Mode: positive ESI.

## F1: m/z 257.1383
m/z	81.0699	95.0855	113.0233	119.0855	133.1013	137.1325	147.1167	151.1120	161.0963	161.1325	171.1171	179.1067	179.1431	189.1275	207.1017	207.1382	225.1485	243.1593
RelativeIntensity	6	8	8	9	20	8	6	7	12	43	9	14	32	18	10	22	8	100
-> Ion formula C13H21O5+; adduct and structure open. This ion alone may not settle the call. RT 18.9 min.

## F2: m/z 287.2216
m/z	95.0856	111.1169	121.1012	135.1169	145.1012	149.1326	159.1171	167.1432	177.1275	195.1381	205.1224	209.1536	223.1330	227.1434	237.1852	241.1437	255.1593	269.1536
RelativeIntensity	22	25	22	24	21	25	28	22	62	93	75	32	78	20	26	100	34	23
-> Ion formula C16H31O4+; adduct and structure open. This scan alone may not settle the call. RT 18.9 min.

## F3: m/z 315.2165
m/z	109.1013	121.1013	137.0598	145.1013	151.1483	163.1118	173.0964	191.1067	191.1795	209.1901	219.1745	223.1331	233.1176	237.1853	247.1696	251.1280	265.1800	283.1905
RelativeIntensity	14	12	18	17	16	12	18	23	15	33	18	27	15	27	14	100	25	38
label	C8H13+	C9H13+ (loss of C8H18O5)	C8H9O2+ (loss of C9H22O3)	C11H13+ (loss of C6H18O5)	C11H19+ (loss of C6H12O5)	C11H15O+ (loss of C6H16O4)	C12H13O+ (loss of C5H18O4)	-	C14H23+ (loss of C3H8O5)	C14H25O+ (loss of C3H6O4)	C15H23O+ (loss of C2H8O4)	-	-	C15H25O2+ (loss of C2H6O3)	C16H23O2+ (loss of CH8O3)	-	C16H25O3+ (loss of CH6O2)	C16H27O4+ (loss of CH4O)
-> C17H31O5+; most likely C17H30O5 as [M+H]+. No structure assigned. This scan alone may not settle the call. Confidence 0.91. RT 18.9 min.

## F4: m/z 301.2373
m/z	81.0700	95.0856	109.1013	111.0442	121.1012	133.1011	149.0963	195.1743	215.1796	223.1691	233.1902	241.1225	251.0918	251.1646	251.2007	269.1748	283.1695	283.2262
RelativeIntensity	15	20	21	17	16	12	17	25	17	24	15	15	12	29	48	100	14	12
label	C6H9+	C7H11+	C8H13+ (loss of C9H20O4)	C6H7O2+ (loss of C11H26O2)	C9H13+ (loss of C8H20O4)	C10H13+ (loss of C7H20O4)	C10H13O+ (loss of C7H20O3)	C13H23O+ (loss of C4H10O3)	C16H23+ (loss of CH10O4)	C14H23O2+ (loss of C3H10O2)	C16H25O+ (loss of CH8O3)	-	-	-	C16H27O2+ (loss of CH6O2)	-	-	C17H31O3+ (loss of H2O)
-> Tentative composition C17H33O4+. Confidence 0.72. RT 19.0 min.

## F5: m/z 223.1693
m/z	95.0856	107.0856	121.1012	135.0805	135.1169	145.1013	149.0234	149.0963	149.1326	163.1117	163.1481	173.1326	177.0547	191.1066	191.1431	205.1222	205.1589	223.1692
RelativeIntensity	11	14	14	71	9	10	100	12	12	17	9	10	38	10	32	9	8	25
label	C7H11+ (loss of C7H12O2)	C8H11+ (loss of C6H12O2)	C9H13+ (loss of C5H10O2)	C9H11O+ (loss of C5H12O)	C10H15+ (loss of C4H8O2)	C11H13+ (loss of C3H10O2)	-	C10H13O+ (loss of C4H10O)	C11H17+ (loss of C3H6O2)	C11H15O+ (loss of C3H8O)	C12H19+ (loss of C2H4O2)	C13H17+ (loss of CH6O2)	-	-	C13H19O+ (loss of CH4O)	-	C14H21O+ (loss of H2O)	precursor
-> Ion formula C14H23O2+; adduct and structure open. Confidence 0.92. RT 19.0 min.

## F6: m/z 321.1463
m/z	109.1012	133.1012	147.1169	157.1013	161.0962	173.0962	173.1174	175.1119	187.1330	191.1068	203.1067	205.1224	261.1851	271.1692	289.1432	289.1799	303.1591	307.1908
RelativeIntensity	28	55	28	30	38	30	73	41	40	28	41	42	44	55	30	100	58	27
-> Low-mass fragments fit 173.1174 C9H17O3+, 157.1013 C12H13+, 147.1169 C11H15+, 133.1012 C10H13+, 109.1012 C8H13+. RT 19.0 min.

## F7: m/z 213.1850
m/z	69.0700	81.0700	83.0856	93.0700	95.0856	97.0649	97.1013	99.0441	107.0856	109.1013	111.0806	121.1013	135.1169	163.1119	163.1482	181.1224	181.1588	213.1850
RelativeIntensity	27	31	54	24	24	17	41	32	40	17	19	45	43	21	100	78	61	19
label	C5H9+ (loss of C8H16O2)	C6H9+ (loss of C7H16O2)	C6H11+ (loss of C7H14O2)	C7H9+ (loss of C6H16O2)	C7H11+ (loss of C6H14O2)	C6H9O+ (loss of C7H16O)	C7H13+ (loss of C6H12O2)	C5H7O2+ (loss of C8H18)	C8H11+ (loss of C5H14O2)	C8H13+ (loss of C5H12O2)	C7H11O+ (loss of C6H14O)	-	C10H15+ (loss of C3H10O2)	-	C12H19+ (loss of CH6O2)	-	C12H21O+ (loss of CH4O)	precursor
-> C13H25O2+; most likely C13H24O2 as [M+H]+. No structure assigned. Confidence 0.85. RT 19.0 min.

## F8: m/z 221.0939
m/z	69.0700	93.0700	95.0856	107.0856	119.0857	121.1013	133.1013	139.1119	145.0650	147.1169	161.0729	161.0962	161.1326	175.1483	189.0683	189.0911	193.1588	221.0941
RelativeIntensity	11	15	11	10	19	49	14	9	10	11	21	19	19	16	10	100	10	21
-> Mass differences fit C2H4O2 to 161.0729. Low-mass fragments fit 139.1119 C9H15O+, 133.1013 C10H13+, 121.1013 C9H13+, 119.0857 C9H11+, 107.0856 C8H11+, 95.0856 C7H11+, 93.0700 C7H9+, 69.0700 C5H9+. RT 19.1 min.

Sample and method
Source given for the study: environmental samples
Study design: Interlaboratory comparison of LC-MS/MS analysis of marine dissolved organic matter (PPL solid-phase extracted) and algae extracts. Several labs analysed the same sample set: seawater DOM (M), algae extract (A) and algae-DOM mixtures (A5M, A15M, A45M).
Method: laboratory 24
Extract: PPL solid-phase extraction
Material: algae extract 45% in marine DOM
Study: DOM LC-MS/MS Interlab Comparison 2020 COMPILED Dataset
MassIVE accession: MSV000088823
